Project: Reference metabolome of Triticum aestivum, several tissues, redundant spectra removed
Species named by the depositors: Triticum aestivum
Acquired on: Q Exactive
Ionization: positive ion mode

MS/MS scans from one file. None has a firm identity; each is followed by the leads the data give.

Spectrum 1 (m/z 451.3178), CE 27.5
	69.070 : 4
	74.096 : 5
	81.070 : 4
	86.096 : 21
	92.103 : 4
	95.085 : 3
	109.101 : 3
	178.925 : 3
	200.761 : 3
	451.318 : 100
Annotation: Low-mass fragments fit 109.101 C8H13+, 95.085 C7H11+, 86.096 C5H12N+, 81.070 C6H9+, 74.096 C4H12N+, 69.070 C5H9+. Commonly read as 86.096 (leucine or isoleucine immonium), though other structures fit.

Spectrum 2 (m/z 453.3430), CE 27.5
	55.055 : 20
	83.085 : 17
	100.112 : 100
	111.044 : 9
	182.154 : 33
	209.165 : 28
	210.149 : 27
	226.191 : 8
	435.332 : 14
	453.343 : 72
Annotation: [M+H]+ of C24H44N4O4; best candidate, uncertain: O=C1CCCCC(=O)NCCCCCCNC(=O)CCCCC(=O)NCCCCCCN1. Class: Lactams.
Fragment ions: m/z 55.055 C4H7+; m/z 83.085 C6H11+; m/z 100.112 C6H14N+; m/z 111.044 C6H7O2+; m/z 182.154 C11H20NO+; m/z 209.165 C12H21N2O+; m/z 210.149 C12H20NO2+; m/z 226.191 C12H24N3O+; m/z 435.332 C24H43N4O3+; m/z 453.343 precursor
Candidates for C24H44N4O4 [M+H]+, with the chance of each: 64% O=C1CCCCC(=O)NCCCCCCNC(=O)CCCCC(=O)NCCCCCCN1; 3% O=C1CCCCCNC(=O)CCCCCNC(=O)CCCCCNC(=O)CCCCCN1; 33% none of these

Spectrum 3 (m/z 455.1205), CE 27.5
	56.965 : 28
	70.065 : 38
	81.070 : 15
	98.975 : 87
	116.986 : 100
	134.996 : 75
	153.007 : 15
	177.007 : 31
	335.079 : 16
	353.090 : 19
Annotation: Low-mass fragments fit 81.070 C6H9+, 70.065 C4H8N+. Commonly read as 70.065 (proline immonium), though other structures fit.

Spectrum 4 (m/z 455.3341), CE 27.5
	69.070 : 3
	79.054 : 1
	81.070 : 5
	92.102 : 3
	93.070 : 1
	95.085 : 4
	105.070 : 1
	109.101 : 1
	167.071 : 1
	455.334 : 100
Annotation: Low-mass fragments fit 167.071 C9H11O3+, 109.101 C8H13+, 105.070 C8H9+, 95.085 C7H11+, 93.070 C7H9+, 81.070 C6H9+, 79.054 C6H7+, 69.070 C5H9+.

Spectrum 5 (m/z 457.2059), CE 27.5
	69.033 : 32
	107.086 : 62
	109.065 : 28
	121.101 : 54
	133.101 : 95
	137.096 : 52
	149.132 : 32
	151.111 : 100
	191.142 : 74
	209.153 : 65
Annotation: Precursor loses C12H20O10 to 133.101. Low-mass fragments fit 151.111 C10H15O+, 149.132 C11H17+, 137.096 C9H13O+, 133.101 C10H13+, 121.101 C9H13+, 109.065 C7H9O+, 107.086 C8H11+, 69.033 C4H5O+.

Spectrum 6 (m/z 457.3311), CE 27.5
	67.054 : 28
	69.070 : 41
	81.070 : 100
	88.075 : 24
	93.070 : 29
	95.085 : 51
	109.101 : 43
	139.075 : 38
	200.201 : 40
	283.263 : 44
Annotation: Low-mass fragments fit 109.101 C8H13+, 95.085 C7H11+, 93.070 C7H9+, 88.075 C4H10NO+, 81.070 C6H9+, 69.070 C5H9+, 67.054 C5H7+.

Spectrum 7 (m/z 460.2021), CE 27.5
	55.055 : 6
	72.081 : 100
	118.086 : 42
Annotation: Low-mass fragments fit 118.086 C5H12NO2+, 72.081 C4H10N+, 55.055 C4H7+. Tentative formulas, best first: C17H34NO13+ 0.87; C30H26N3O2+ 0.11.

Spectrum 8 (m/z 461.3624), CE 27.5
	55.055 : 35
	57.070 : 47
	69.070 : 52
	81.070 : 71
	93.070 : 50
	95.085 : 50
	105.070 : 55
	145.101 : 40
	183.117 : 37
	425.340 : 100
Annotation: Ion C29H49O4+, likely [M+H]+ of C29H48O4; structure open.
Fragment ions: m/z 55.055 C4H7+; m/z 57.070 C4H9+; m/z 69.070 C5H9+; m/z 81.070 C6H9+; m/z 93.070 C7H9+; m/z 95.085 C7H11+; m/z 105.070 C8H9+; m/z 145.101 C11H13+; m/z 183.117 C14H15+; m/z 425.340 C29H45O2+

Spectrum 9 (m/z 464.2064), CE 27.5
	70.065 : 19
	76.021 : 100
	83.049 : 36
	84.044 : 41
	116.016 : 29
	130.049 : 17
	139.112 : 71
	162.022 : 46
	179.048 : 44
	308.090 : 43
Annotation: Likely 4-hydroxynonenal glutathione, CCCCCC(O)C(CC=O)SCC(NC(=O)CCC(N)C(=O)O)C(=O)NCC(=O)O or a close isomer (C19H33N3O8S, [M+H]+). Class: Carboxylic acids and derivatives.
Fragment ions: m/z 70.065 C4H8N+; m/z 76.021 C2H6NS+; m/z 83.049 C5H7O+; m/z 84.044 C4H6NO+; m/z 116.016 C4H6NOS+; m/z 130.049 C5H8NO3+; m/z 139.112 C9H15O+; m/z 162.022 C5H8NO3S+; m/z 308.090 C10H18N3O6S+
Candidates for C19H33N3O8S [M+H]+, with the chance of each: 30% GSHNA, CCCCCC1OC(O)CC1SCC(NC(=O)CCC(N)C(=O)O)C(=O)NCC(=O)O; 29% 4-hydroxynonenal glutathione, CCCCCC(O)C(CC=O)SCC(NC(=O)CCC(N)C(=O)O)C(=O)NCC(=O)O; 41% none of these

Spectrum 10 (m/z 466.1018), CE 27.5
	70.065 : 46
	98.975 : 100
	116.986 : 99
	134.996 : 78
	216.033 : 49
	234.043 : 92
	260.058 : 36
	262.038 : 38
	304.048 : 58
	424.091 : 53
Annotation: Precursor loses C2H2O to 424.091, C6H10O5 to 304.048. Low-mass fragments fit 70.065 C4H8N+. Commonly read as 70.065 (proline immonium), though other structures fit.

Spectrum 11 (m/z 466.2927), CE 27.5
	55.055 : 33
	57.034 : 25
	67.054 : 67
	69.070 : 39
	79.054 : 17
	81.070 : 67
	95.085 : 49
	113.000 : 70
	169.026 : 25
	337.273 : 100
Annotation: Tentatively CCCCCC=CCC=CCCCCCCCC(=O)OCC(O)COP(=O)(O)OC or a related isomer (C22H41O7P, [M+NH4]+). Class: Glycerophospholipids.
Fragment ions: m/z 55.055 C4H7+; m/z 57.034 C3H5O+; m/z 67.054 C5H7+; m/z 69.070 C5H9+; m/z 79.054 C6H7+; m/z 81.070 C6H9+; m/z 95.085 C7H11+; m/z 113.000 CH6O4P+; m/z 169.026 C4H10O5P+; m/z 337.273 C21H37O3+
Candidates for C22H41O7P [M+NH4]+, with the chance of each: 57% CCCCCC=CCC=CCCCCCCCC(=O)OCC(O)COP(=O)(O)OC; 43% none of these

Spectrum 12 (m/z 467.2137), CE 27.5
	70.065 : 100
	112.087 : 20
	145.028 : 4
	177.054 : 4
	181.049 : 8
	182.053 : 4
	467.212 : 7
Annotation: Low-mass fragments fit 112.087 C5H10N3+, 70.065 C4H8N+. Commonly read as 70.065 (proline immonium), though other structures fit. Tentative formulas, best first: C21H31N4O8+ 0.48.

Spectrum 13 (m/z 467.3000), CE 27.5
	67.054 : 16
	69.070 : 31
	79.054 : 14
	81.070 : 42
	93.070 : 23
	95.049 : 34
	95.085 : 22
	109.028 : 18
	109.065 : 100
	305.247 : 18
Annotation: Precursor loses C6H10O5 to 305.247. Tentative formulas, best first: C26H43O7+ 0.89. Under C26H43O7+: fragment formulas: 305.247 C20H33O2+, 109.065 C7H9O+, 109.028 C6H5O2+, 95.085 C7H11+, 95.049 C6H7O+, 93.070 C7H9+, 81.070 C6H9+, 79.054 C6H7+, 69.070 C5H9+, 67.054 C5H7+.

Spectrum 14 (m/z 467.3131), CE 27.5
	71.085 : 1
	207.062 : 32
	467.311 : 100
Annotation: Ion formula probably C28H44NaO4+.
Fragment ions: m/z 207.062 C9H12NaO4+; m/z 467.311 precursor

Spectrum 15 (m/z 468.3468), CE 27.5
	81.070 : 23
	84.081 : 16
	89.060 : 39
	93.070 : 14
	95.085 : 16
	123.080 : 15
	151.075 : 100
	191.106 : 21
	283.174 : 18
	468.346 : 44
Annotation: Ion C30H46NO3+, likely [M+H]+ of C30H45NO3; structure open.
Fragment ions: m/z 81.070 C6H9+; m/z 84.081 C5H10N+; m/z 93.070 C7H9+; m/z 95.085 C7H11+; m/z 123.080 C8H11O+; m/z 151.075 C9H11O2+; m/z 191.106 C12H15O2+; m/z 468.346 precursor

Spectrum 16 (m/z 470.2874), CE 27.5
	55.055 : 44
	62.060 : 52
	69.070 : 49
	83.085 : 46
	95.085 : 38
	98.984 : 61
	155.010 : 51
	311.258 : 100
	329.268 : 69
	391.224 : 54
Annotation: Precursor loses C2H8NO4P to 329.268. Tentative formulas, best first: C21H45NO8P+ 0.82. Top candidate: [M+H]+ of C21H44NO8P. Under C21H45NO8P+: main product ions: 391.224 C19H36O6P+, 329.268 C19H37O4+, 311.258 C19H35O3+, 155.010 C3H8O5P+, 98.984 H4O4P+, 95.085 C7H11+, 83.085 C6H11+, 69.070 C5H9+, 62.060 C2H8NO+, 55.055 C4H7+.

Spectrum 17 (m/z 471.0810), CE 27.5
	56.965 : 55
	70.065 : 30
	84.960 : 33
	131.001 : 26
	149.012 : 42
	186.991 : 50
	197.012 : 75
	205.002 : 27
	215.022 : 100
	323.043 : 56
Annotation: Low-mass fragments fit 70.065 C4H8N+. Commonly read as 70.065 (proline immonium), though other structures fit.

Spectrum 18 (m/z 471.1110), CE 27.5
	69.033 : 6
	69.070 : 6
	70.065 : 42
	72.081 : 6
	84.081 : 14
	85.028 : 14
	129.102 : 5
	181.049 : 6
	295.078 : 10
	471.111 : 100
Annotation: Precursor loses C6H8O6 to 295.078. Low-mass fragments fit 129.102 C6H13N2O+, 85.028 C4H5O2+, 84.081 C5H10N+, 72.081 C4H10N+, 70.065 C4H8N+, 69.070 C5H9+, 69.033 C4H5O+. Commonly read as 84.081 (lysine or pipecolate immonium), 70.065 (proline immonium), though other structures fit.

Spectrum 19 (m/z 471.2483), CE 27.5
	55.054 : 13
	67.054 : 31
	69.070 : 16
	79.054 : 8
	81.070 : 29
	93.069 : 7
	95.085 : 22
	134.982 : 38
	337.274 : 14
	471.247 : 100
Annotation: Tentatively CCCCCC=CCC=CCCCCCCCC(=O)OCC(O)COP(=O)(O)OC or a related isomer (C22H41O7P, [M+Na]+). Class: Glycerophospholipids.
Fragment ions: m/z 55.054 C4H7+; m/z 67.054 C5H7+; m/z 69.070 C5H9+; m/z 79.054 C6H7+; m/z 81.070 C6H9+; m/z 93.069 C7H9+; m/z 95.085 C7H11+; m/z 134.982 CH5NaO4P+; m/z 337.274 C21H37O3+; m/z 471.247 precursor
Candidates for C22H41O7P [M+Na]+, with the chance of each: 57% CCCCCC=CCC=CCCCCCCCC(=O)OCC(O)COP(=O)(O)OC; 4% CCCCCC=CCC=CCCCCCCCC(=O)OC(CO)COP(=O)(O)OC (in silico); 39% none of these

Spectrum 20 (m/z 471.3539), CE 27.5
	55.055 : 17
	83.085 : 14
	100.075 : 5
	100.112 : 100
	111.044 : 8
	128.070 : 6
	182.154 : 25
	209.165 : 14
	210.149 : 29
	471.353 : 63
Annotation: [M+H]+ of C24H46N4O5; best candidate, uncertain: NCCCCCCNC(=O)CCCCC(=O)NCCCCCCNC(=O)CCCCC(=O)O.
Fragment ions: m/z 55.055 C4H7+; m/z 83.085 C6H11+; m/z 100.075 C5H10NO+; m/z 100.112 C6H14N+; m/z 111.044 C6H7O2+; m/z 128.070 C6H10NO2+; m/z 182.154 C11H20NO+; m/z 209.165 C12H21N2O+; m/z 210.149 C12H20NO2+; m/z 471.353 precursor
Candidates for C24H46N4O5 [M+H]+, with the chance of each: 64% NCCCCCCNC(=O)CCCCC(=O)NCCCCCCNC(=O)CCCCC(=O)O; 36% none of these

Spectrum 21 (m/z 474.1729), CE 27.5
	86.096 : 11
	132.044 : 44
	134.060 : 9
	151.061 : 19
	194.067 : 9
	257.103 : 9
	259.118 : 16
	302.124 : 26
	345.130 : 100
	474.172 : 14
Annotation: Likely Folinic acid, Nc1nc(=O)c2c([nH]1)NCC(CNc1ccc(C(=O)NC(CCC(=O)O)C(=O)O)cc1)N2C=O (C20H23N7O7, [M+H]+).
Fragment ions: m/z 86.096 C5H12N+; m/z 132.044 C8H6NO+; m/z 134.060 C8H8NO+; m/z 151.061 C6H7N4O+; m/z 194.067 C7H8N5O2+ (piece *C1CNc2[nH]c(N)nc(=O)c2N1C=O); m/z 257.103 C13H13N4O2+; m/z 259.118 C13H15N4O2+; m/z 345.130 C15H17N6O4+; m/z 474.172 precursor
Candidates for C20H23N7O7 [M+H]+, with the chance of each: 71% Folinic acid, Nc1nc(=O)c2c([nH]1)NCC(CNc1ccc(C(=O)NC(CCC(=O)O)C(=O)O)cc1)N2C=O; 29% none of these

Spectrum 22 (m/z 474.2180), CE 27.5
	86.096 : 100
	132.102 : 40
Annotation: Low-mass fragments fit 132.102 C6H14NO2+, 86.096 C5H12N+. Commonly read as 86.096 (leucine or isoleucine immonium), though other structures fit. Tentative formulas, best first: C18H36NO13+ 0.78.

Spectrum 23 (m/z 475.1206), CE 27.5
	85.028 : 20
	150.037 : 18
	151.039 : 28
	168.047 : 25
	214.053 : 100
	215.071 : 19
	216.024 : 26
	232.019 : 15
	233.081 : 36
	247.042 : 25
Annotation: Low-mass fragments fit 85.028 C4H5O2+. Tentative formulas, best first: C19H27N2O8S2+ 0.40.

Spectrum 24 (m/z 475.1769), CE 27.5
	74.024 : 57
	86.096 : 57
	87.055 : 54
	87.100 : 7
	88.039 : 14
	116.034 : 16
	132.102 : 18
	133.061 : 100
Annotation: Low-mass fragments fit 132.102 C6H14NO2+, 116.034 C4H6NO3+, 88.039 C3H6NO2+, 87.055 C3H7N2O+, 86.096 C5H12N+, 74.024 C2H4NO2+. Commonly read as 86.096 (leucine or isoleucine immonium), though other structures fit. Tentative formulas, best first: C16H31N2O14+ 0.48.

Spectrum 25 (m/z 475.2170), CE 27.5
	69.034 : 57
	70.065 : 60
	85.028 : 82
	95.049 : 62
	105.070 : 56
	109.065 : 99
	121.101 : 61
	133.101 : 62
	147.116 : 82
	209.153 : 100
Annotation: Low-mass fragments fit 147.116 C11H15+, 133.101 C10H13+, 121.101 C9H13+, 109.065 C7H9O+, 105.070 C8H9+, 95.049 C6H7O+, 85.028 C4H5O2+, 70.065 C4H8N+, 69.034 C4H5O+. Commonly read as 70.065 (proline immonium), though other structures fit.

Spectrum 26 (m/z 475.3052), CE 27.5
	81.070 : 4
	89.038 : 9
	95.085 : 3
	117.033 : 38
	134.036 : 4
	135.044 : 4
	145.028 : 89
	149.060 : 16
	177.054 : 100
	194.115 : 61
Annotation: Ion formula probably C28H43O6+.
Fragment ions: m/z 81.070 C6H9+; m/z 89.038 C7H5+; m/z 117.033 C8H5O+; m/z 135.044 C8H7O2+; m/z 145.028 C9H5O2+; m/z 149.060 C9H9O2+; m/z 177.054 C10H9O3+

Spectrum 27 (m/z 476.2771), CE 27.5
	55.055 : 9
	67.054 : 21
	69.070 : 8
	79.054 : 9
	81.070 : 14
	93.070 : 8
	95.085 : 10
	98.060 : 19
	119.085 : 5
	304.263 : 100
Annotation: Likely GP-NAE 18:3, CCC=CCC=CCC=CCCCCCCCC(=O)NCCOP(=O)(O)OCC(O)CO or a close isomer (C23H42NO7P, [M+H]+). Class: Glycerophospholipids.
Fragment ions: m/z 55.055 C4H7+; m/z 67.054 C5H7+; m/z 69.070 C5H9+; m/z 79.054 C6H7+; m/z 81.070 C6H9+; m/z 93.070 C7H9+; m/z 95.085 C7H11+; m/z 98.060 C5H8NO+; m/z 119.085 C9H11+; m/z 304.263 C20H34NO+
Candidates for C23H42NO7P [M+H]+, with the chance of each: 71% GP-NAE 18:3, CCC=CCC=CCC=CCCCCCCCC(=O)NCCOP(=O)(O)OCC(O)CO; 29% none of these

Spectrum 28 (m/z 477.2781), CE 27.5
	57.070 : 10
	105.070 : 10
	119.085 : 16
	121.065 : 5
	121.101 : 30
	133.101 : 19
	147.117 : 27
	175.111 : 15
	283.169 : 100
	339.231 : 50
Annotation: Tentative formulas, best first: C34H37O2+ 0.53; C26H41N2O4S+ 0.47. Under C34H37O2+: fragments: 339.231 C23H31O2+, 283.169 C19H23O2+, 175.111 C12H15O+, 147.117 C11H15+, 133.101 C10H13+, 121.101 C9H13+, 121.065 C8H9O+, 119.085 C9H11+, 105.070 C8H9+, 57.070 C4H9+.

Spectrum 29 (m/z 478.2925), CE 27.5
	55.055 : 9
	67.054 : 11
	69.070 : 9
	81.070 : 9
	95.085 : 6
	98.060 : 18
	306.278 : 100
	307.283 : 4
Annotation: Likely GP-NAE 18:2, CCCCCC=CCC=CCCCCCCCC(=O)NCCOP(=O)(O)OCC(O)CO or a close isomer (C23H44NO7P, [M+H]+). Class: Glycerophospholipids.
Fragment ions: m/z 55.055 C4H7+; m/z 67.054 C5H7+; m/z 69.070 C5H9+; m/z 81.070 C6H9+; m/z 95.085 C7H11+; m/z 98.060 C5H8NO+; m/z 306.278 C20H36NO+
Candidates for C23H44NO7P [M+H]+, with the chance of each: 74% GP-NAE 18:2, CCCCCC=CCC=CCCCCCCCC(=O)NCCOP(=O)(O)OCC(O)CO; 26% none of these

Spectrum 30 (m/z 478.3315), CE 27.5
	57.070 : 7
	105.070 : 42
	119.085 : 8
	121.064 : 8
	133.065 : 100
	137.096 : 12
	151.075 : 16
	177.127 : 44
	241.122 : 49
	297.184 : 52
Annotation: Tentatively Cc1cc(Cc2cc(C)cc(C(C)(C)C)c2O)c(O)c(Cc2cc(C)cc(C(C)(C)C)c2O)c1 or a related isomer (C31H40O3, [M+NH4]+). Class: Benzene and substituted derivatives.
Fragment ions: m/z 57.070 C4H9+; m/z 105.070 C8H9+; m/z 119.085 C9H11+; m/z 121.064 C8H9O+; m/z 133.065 C9H9O+; m/z 137.096 C9H13O+; m/z 151.075 C9H11O2+; m/z 177.127 C12H17O+; m/z 241.122 C16H17O2+; m/z 297.184 C20H25O2+
Candidates for C31H40O3 [M+NH4]+, with the chance of each: 27% Cc1cc(Cc2cc(C)cc(C(C)(C)C)c2O)c(O)c(Cc2cc(C)cc(C(C)(C)C)c2O)c1; 6% Cc1cc(Cc2cc(C)c(O)c(C(C)(C)C)c2)c(O)c(Cc2cc(C)c(O)c(C(C)(C)C)c2)c1 (in silico); 67% none of these

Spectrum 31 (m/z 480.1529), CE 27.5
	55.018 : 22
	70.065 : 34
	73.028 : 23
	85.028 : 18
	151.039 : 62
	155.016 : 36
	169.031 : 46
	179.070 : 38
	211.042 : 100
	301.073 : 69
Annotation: Low-mass fragments fit 85.028 C4H5O2+, 73.028 C3H5O2+, 70.065 C4H8N+, 55.018 C3H3O+. Commonly read as 70.065 (proline immonium), though other structures fit. Tentative formulas, best first: C19H30NO11S+ 0.35.

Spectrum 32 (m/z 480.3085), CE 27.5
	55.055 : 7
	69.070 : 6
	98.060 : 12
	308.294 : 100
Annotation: Tentatively GP-NAE 18:1, CCCCCCCCC=CCCCCCCCC(=O)NCCOP(=O)(O)OCC(O)CO or a related isomer (C23H46NO7P, [M+H]+). Class: Glycerophospholipids.
Fragment ions: m/z 55.055 C4H7+; m/z 69.070 C5H9+; m/z 98.060 C5H8NO+; m/z 308.294 C20H38NO+
Candidates for C23H46NO7P [M+H]+, with the chance of each: 60% GP-NAE 18:1, CCCCCCCCC=CCCCCCCCC(=O)NCCOP(=O)(O)OCC(O)CO; 4% CCCCCCCCC=CCCCCCCCC(=O)C(CN)OP(=O)(O)OCC(O)CO; 36% none of these

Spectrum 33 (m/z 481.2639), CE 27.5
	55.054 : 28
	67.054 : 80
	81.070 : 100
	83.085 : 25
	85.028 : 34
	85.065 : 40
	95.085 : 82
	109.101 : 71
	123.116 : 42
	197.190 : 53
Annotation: Tentative formulas, best first: C22H41O11+ 0.88. Top candidate: [M+H]+ of C22H40O11. Under C22H41O11+: fragments: 197.190 C13H25O+, 123.116 C9H15+, 109.101 C8H13+, 95.085 C7H11+, 85.065 C5H9O+, 85.028 C4H5O2+, 83.085 C6H11+, 81.070 C6H9+, 67.054 C5H7+, 55.054 C4H7+.

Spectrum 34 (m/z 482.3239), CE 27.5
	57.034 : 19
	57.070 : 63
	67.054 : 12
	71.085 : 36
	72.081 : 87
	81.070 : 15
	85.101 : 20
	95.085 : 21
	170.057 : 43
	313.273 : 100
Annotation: Tentatively CCCCCCCCCCCCCC(=O)OC(COCCCC)COP(=O)(O)OCCN or a related isomer (C23H48NO7P, [M+H]+). Class: Glycerophospholipids.
Fragment ions: m/z 57.034 C3H5O+; m/z 57.070 C4H9+; m/z 67.054 C5H7+; m/z 71.085 C5H11+; m/z 72.081 C4H10N+; m/z 81.070 C6H9+; m/z 85.101 C6H13+; m/z 95.085 C7H11+; m/z 170.057 C4H13NO4P+; m/z 313.273 C19H37O3+
